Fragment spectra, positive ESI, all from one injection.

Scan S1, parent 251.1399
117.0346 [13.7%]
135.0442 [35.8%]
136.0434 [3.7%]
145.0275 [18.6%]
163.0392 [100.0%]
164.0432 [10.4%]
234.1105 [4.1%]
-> [M+H]+ of C13H18N2O3, probably Caffeoyl putrescin, NCCCCNC(=O)C=Cc1ccc(O)c(O)c1. Estimated probability 0.88. It comes off at 0.7 min.
Candidates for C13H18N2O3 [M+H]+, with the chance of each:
Caffeoyl putrescin, NCCCCNC(=O)C=Cc1ccc(O)c(O)c1, p=88%
not listed, p=12%
Assigned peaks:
117.0346 = C8H5O+ (loss of C5H14N2O2)
135.0442 = C8H7O2+ (*C=Cc1ccc(O)c(O)c1)
163.0392 = C9H7O3+ caffeoyl acylium

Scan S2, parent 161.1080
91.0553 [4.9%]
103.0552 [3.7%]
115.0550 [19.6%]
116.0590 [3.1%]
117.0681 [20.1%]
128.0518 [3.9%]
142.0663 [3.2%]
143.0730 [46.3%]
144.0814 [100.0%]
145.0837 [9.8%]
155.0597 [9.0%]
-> [M+H]+ of C10H12N2, probably Tryptamine, NCCc1c[nH]c2ccccc12. Estimated probability 0.83. It comes off at 1.2 min.
Candidates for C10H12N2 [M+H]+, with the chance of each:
Tryptamine, NCCc1c[nH]c2ccccc12, p=83%
not listed, p=17%
Assigned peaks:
91.0553 = C7H7+ (loss of C3H6N2)
115.0550 = C9H7+ (loss of CH6N2)
143.0730 = C10H9N+•
144.0814 = C10H10N+ (loss of NH3)

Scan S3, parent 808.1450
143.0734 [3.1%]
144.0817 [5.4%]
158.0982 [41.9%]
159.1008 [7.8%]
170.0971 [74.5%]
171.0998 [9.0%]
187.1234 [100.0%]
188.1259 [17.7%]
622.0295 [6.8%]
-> Fragments with one fitting formula: 170.0971 C12H12N+, 144.0817 C10H10N+. Formula: undetermined. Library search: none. It comes off at 3.0 min.

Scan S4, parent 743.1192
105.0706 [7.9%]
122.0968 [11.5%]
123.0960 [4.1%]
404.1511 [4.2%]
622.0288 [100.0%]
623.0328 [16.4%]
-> Fragments with one fitting formula: 122.0968 C8H12N+, 105.0706 C8H9+. Formula: undetermined. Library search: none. It comes off at 0.7 min.

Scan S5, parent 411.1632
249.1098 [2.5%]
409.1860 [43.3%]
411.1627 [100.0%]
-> C18H28NaO9+; most likely C18H28O9 as [M+Na]+. No structure assigned. It comes off at 3.1 min.

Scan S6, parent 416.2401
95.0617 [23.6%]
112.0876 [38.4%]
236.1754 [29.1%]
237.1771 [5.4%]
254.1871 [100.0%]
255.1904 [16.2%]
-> C19H34N3O7+; most likely C19H33N3O7 as [M+H]+. No structure assigned. Estimated probability 0.81. It comes off at 1.3 min.
Assigned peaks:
95.0617 = C5H7N2+
112.0876 = C5H10N3+
254.1871 = C13H24N3O2+ (loss of C6H10O5)

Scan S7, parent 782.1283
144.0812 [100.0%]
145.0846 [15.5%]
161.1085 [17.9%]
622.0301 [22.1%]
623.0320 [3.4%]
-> Fragments with one fitting formula: 161.1085 C10H13N2+, 144.0812 C10H10N+. Formula: undetermined. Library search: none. It comes off at 1.2 min.

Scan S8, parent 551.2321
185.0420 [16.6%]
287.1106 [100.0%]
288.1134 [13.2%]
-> Tentative composition C22H40NaO14+. Estimated probability 0.70. It comes off at 1.7 min.
Assigned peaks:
185.0420 = C6H10NaO5+
287.1106 = C11H20NaO7+

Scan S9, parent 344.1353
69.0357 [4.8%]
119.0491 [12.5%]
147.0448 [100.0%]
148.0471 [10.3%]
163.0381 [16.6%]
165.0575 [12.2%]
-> Tentatively Coumaroyl Hexoside, O=C(C=Cc1ccc(O)cc1)OC1OC(CO)C(O)C(O)C1O or a related isomer (C15H18O8, [M+NH4]+). Estimated probability 0.57. It comes off at 1.9 min.
Candidates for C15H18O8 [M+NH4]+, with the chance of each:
Coumaroyl Hexoside, O=C(C=Cc1ccc(O)cc1)OC1OC(CO)C(O)C(O)C1O, p=57%
O=C(C=Cc1ccccc1O)OC1OC(CO)C(O)C(O)C1O, p=5%
O=C(C=Cc1ccc(O)cc1)OCC1OC(O)C(O)C(O)C1O, p=4%
O=C(O)C=Cc1ccc(OC2OC(CO)C(O)C(O)C2O)cc1, p=4%
not listed, p=30%
Assigned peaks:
119.0491 = C8H7O+
147.0448 = C9H7O2+ (loss of C6H15NO6)
165.0575 = C12H7N+•

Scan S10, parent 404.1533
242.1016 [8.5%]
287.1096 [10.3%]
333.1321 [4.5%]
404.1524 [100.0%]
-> Ion formula C15H27NNaO10+; adduct and structure open. This scan alone may not settle the call. It comes off at 0.6 min.

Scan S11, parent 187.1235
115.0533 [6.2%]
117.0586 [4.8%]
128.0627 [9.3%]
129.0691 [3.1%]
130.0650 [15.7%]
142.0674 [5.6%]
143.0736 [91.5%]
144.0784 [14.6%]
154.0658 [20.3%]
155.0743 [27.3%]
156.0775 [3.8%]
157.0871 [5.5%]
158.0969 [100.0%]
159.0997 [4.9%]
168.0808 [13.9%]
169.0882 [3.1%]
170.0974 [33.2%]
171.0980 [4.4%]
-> [M+H]+ of C12H14N2; best candidate, uncertain: Tetrahydroharman, CC1NCCc2c1[nH]c1ccccc21. Estimated probability 0.63. It comes off at 2.9 min.
Candidates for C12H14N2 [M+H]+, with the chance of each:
Tetrahydroharman, CC1NCCc2c1[nH]c1ccccc21, p=63%
1-methyl-2,3,4,5-tetrahydro-1H-pyrido[4,3-b]indole, CC1NCCc2[nH]c3ccccc3c21, p=6%
not listed, p=31%
Assigned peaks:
130.0650 = C9H8N+ (loss of C3H7N)
143.0736 = C10H9N+•
155.0743 = C11H9N+•
158.0969 = C11H12N+ (loss of CH3N)
170.0974 = C12H12N+ (loss of NH3)

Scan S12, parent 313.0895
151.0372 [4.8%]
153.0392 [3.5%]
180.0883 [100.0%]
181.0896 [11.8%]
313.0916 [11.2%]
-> Ion formula C12H18NaO8+; adduct and structure open. This scan alone may not settle the call. Much of the strong signal is not assigned to this ion. It comes off at 0.6 min.

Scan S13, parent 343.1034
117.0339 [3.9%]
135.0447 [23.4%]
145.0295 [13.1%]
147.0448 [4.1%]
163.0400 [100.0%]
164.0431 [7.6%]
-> Tentatively Caffeic acid hexoside, O=C(C=Cc1ccc(O)c(O)c1)OC1OC(CO)C(O)C(O)C1O or a related isomer (C15H18O9, [M+H]+). Estimated probability 0.60. It comes off at 1.8 min.
Candidates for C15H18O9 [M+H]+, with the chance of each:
Caffeic acid hexoside, O=C(C=Cc1ccc(O)c(O)c1)OC1OC(CO)C(O)C(O)C1O, p=60%
Caffeic acid 3-glucoside, O=C(O)C=Cc1ccc(O)c(OC2OC(CO)C(O)C(O)C2O)c1, p=4%
not listed, p=36%
Assigned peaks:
135.0447 = C8H7O2+
145.0295 = C9H5O2+ (loss of C6H14O7)
147.0448 = C9H7O2+ (loss of C6H12O7)
163.0400 = C9H7O3+ (loss of C6H12O6)

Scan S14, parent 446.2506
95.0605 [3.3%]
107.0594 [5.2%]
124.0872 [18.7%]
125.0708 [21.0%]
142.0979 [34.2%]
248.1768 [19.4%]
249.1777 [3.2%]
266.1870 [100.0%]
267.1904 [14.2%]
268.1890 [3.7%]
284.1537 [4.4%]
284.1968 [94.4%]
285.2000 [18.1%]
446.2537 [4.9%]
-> C20H36N3O8+; most likely C20H35N3O8 as [M+H]+. No structure assigned. Estimated probability 0.80. It comes off at 0.8 min.
Assigned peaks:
124.0872 = C6H10N3+
125.0708 = C6H9N2O+
142.0979 = C6H12N3O+
248.1768 = C14H22N3O+ (loss of C6H14O7)
266.1870 = C14H24N3O2+ (loss of C6H12O6)
446.2537 = C20H36N3O8+ (precursor)

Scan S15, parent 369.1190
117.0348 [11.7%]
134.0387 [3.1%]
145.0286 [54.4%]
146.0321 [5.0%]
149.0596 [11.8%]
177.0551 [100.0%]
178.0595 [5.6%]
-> [M+H]+ of C17H20O9; best candidate, uncertain: 3-O-Feruloylquinic acid, COc1cc(C=CC(=O)OC2CC(O)(C(=O)O)CC(O)C2O)ccc1O. Class: Organooxygen compounds. Estimated probability 0.68. It comes off at 3.4 min.
Candidates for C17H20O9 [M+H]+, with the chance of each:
3-O-Feruloylquinic acid, COc1cc(C=CC(=O)OC2CC(O)(C(=O)O)CC(O)C2O)ccc1O, p=68%
COc1ccc(C=CC(=O)OC2CC(O)(C(=O)O)CC(O)C2O)cc1O, p=8%
4-Feruloylquinic acid, COc1cc(C=CC(=O)OC2C(O)CC(O)(C(=O)O)CC2O)ccc1O, p=4%
not listed, p=20%
Assigned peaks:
117.0348 = C8H5O+
145.0286 = C9H5O2+
149.0596 = C9H9O2+
177.0551 = C10H9O3+ (loss of C7H12O6)

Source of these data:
Source: Solanum lycopersicum
Instrument: maXis
Preparation in this study: Ethanol-water (19:1) extraction of frozen solid tomato; C18 reverse-phase UHPLC on Bruker maXis Impact, positive ESI, MS and MS/MS.
Time: day 2
Setting: Grocery Store
Organic: yes
Extract: ethanol-water (19:1)
Method: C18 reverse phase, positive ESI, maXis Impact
Strain: cherry tomato
Treatment: fresh
Material: tomato fruit
Study: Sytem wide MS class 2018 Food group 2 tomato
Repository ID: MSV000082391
